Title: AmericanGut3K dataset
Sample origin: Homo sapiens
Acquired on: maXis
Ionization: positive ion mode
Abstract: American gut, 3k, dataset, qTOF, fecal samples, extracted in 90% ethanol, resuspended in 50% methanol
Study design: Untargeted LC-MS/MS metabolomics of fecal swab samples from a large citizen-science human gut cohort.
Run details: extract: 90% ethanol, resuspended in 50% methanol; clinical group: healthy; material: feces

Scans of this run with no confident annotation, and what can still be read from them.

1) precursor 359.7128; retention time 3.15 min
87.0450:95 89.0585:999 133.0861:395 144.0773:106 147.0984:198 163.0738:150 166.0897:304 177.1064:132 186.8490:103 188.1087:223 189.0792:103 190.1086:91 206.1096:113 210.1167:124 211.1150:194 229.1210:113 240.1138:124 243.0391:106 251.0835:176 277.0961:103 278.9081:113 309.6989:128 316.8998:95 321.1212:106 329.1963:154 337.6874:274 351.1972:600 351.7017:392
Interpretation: Low-mass fragments fit 133.0861 C6H13O3+, 89.0585 C4H9O2+.

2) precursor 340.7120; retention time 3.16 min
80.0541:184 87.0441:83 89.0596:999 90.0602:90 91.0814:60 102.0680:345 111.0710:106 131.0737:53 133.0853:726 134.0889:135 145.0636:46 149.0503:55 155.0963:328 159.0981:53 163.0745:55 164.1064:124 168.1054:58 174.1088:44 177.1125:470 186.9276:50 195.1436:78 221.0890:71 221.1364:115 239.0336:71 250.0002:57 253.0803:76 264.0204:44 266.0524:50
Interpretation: Low-mass fragments fit 89.0596 C4H9O2+, 87.0441 C4H7O2+.

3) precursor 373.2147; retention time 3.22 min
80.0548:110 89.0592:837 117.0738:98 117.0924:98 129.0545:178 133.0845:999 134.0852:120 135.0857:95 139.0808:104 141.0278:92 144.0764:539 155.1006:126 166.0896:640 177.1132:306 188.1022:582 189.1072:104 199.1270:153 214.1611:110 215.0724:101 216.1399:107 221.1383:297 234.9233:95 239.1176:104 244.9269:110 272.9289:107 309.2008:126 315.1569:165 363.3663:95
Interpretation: Likely magnesium adduct ion: MgC11H33N4O8+.

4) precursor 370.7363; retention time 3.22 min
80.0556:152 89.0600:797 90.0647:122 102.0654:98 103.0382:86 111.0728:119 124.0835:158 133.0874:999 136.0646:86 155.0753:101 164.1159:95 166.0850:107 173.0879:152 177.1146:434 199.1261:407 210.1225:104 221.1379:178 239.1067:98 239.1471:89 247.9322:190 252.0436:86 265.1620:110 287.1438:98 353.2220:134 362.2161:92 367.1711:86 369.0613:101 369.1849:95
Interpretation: Low-mass fragments fit 103.0382 C4H7O3+, 102.0654 C3H8N3O+, 89.0600 C4H9O2+.

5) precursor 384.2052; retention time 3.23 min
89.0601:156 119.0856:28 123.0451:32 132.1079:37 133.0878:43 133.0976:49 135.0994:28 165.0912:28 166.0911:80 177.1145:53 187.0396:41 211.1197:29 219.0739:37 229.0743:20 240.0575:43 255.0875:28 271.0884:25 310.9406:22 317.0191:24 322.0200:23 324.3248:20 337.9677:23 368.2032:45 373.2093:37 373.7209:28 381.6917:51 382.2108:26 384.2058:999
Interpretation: Low-mass fragments fit 119.0856 C9H11+, 89.0601 C4H9O2+.

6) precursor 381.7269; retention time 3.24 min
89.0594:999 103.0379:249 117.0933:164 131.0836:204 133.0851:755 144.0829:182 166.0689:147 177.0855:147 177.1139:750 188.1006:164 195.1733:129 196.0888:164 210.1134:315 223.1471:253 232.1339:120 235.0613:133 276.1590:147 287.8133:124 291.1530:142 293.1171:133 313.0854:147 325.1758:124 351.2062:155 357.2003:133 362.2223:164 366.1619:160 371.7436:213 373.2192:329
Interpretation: Low-mass fragments fit 103.0379 C4H7O3+, 89.0594 C4H9O2+.

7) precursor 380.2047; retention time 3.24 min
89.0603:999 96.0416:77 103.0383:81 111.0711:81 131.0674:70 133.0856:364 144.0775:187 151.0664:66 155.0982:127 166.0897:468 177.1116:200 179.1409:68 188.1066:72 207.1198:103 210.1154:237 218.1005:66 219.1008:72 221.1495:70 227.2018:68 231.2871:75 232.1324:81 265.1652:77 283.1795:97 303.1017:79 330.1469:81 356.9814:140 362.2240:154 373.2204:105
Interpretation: Best ion formula, uncertain: C20H30NO6+. A better scan would help confirm this.
Peaks:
- 265.1652 C12H25O6+
- 232.1324 C14H18NO2+
- 219.1008 C13H15O3+
- 218.1005 C9H16NO5+
- 188.1066 C12H14NO+
- 177.1116 C8H17O4+
- 133.0856 C6H13O3+
- 103.0383 C4H7O3+
- 89.0603 C4H9O2+

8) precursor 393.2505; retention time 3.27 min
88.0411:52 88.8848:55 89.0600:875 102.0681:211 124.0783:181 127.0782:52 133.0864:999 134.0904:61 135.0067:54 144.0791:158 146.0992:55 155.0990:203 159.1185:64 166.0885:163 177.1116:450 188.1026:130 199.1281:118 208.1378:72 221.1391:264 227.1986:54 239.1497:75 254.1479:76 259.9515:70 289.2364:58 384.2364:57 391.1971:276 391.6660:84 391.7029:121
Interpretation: Low-mass fragments fit 133.0864 C6H13O3+, 89.0600 C4H9O2+.

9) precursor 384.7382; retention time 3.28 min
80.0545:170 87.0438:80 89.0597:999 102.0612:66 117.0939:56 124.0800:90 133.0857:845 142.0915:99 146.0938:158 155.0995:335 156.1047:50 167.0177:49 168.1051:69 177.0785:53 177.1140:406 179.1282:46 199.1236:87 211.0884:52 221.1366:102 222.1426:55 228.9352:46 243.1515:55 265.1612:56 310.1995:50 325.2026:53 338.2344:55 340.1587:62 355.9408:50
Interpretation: Low-mass fragments fit 89.0597 C4H9O2+, 87.0438 C4H7O2+.

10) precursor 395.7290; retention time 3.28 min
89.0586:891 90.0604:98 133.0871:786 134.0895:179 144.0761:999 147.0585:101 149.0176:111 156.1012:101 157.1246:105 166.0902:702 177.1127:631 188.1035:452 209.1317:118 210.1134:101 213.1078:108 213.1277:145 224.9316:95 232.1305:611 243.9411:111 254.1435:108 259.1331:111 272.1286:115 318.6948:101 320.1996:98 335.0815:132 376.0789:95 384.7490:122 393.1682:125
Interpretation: Low-mass fragments fit 144.0761 C5H10N3O2+, 89.0586 C4H9O2+.

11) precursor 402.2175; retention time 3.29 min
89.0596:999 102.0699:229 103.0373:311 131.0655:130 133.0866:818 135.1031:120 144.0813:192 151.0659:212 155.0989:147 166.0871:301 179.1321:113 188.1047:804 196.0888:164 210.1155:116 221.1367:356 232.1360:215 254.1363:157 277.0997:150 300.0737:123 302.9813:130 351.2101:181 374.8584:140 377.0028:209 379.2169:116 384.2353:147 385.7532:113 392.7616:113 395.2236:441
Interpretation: Low-mass fragments fit 144.0813 C10H10N+, 133.0866 C6H13O3+, 89.0596 C4H9O2+.

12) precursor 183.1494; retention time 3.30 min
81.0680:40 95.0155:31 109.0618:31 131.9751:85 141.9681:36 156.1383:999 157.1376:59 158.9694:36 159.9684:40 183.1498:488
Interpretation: C10H19N2O+; most likely C10H18N2O as [M+H]+. No structure assigned. A better scan would help confirm this.
Peaks:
- 183.1498 C10H19N2O+ (precursor)
- 156.1383 C9H18NO+ (loss of HCN)

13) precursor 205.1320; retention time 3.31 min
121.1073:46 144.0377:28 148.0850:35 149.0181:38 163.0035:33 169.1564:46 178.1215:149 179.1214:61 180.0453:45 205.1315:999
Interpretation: Best ion formula, uncertain: C10H18N2NaO+. A better scan would help confirm this.

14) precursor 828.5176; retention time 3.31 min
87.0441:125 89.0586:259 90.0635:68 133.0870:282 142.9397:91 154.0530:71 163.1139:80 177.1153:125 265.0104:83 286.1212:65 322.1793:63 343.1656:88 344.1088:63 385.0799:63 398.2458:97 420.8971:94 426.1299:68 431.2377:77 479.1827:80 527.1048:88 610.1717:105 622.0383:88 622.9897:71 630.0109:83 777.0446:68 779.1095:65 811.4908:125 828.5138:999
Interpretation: Best ion formula, uncertain: C36H78NO19+.

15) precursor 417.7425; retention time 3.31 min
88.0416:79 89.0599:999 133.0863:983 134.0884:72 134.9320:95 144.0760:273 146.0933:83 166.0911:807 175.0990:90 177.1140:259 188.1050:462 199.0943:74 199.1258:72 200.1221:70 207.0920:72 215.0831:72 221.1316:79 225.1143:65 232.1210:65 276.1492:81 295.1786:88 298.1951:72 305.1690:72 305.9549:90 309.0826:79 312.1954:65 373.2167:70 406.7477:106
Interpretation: Low-mass fragments fit 144.0760 C5H10N3O2+, 133.0863 C6H13O3+, 89.0599 C4H9O2+.

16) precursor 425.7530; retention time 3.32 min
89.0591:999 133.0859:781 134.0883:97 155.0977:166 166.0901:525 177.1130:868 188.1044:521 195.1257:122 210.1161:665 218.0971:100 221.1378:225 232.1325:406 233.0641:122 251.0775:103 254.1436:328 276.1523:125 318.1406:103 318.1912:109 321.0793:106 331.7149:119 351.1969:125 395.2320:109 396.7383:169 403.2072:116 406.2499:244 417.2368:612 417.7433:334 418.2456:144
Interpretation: Low-mass fragments fit 133.0859 C6H13O3+, 89.0591 C4H9O2+.

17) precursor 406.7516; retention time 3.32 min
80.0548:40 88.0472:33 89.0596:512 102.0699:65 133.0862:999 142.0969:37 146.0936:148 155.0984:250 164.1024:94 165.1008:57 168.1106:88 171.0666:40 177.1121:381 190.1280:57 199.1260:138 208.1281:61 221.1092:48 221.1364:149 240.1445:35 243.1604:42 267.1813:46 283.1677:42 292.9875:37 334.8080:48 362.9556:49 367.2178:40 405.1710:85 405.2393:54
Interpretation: Low-mass fragments fit 133.0862 C6H13O3+, 89.0596 C4H9O2+.

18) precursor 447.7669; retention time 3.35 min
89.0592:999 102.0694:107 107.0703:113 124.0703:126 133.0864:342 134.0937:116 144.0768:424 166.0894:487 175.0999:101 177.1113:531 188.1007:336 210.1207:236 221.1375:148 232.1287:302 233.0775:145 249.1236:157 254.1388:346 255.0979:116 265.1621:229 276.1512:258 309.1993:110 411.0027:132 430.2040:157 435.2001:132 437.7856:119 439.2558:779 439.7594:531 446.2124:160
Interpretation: Low-mass fragments fit 133.0864 C6H13O3+, 107.0703 C4H11O3+, 89.0592 C4H9O2+.

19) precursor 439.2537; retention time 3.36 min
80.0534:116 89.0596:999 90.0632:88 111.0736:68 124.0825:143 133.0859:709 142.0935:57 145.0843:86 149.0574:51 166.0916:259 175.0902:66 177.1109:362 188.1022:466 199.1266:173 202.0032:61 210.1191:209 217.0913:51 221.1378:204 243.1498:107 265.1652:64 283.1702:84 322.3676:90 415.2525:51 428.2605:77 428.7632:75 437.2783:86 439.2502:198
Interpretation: Best ion formula, uncertain: C20H39O10+. A better scan would help confirm this.
Peaks:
- 439.2502 C20H39O10+ (precursor)
- 265.1652 C12H25O6+
- 221.1378 C10H21O5+
- 177.1109 C8H17O4+
- 133.0859 C6H13O3+
- 89.0596 C4H9O2+
